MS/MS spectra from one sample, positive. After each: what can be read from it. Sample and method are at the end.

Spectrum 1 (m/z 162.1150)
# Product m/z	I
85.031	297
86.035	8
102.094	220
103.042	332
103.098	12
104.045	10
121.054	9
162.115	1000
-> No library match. No formula scored well. Losses from the precursor: C3H9N to 103.042, C2H4O2 to 102.094. Observed at 0.3 min.

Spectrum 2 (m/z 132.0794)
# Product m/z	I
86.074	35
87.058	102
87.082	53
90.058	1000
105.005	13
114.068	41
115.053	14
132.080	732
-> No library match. No formula scored well. Losses from the precursor: CH3NO to 87.058. By mass alone: 87.082 C5H11O+. Observed at 0.3 min.

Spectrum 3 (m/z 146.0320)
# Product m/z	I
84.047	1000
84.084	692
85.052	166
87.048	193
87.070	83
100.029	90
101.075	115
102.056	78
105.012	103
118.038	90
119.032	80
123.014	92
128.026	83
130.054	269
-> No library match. No formula scored well. Observed at 0.3 min.

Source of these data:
Sample origin: Mus musculus
Acquired on: maXis
Preparation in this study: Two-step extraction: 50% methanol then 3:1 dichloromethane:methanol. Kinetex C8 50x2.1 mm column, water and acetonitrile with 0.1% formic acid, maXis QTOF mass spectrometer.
Material: heart tissue
Health: uninfected control
Data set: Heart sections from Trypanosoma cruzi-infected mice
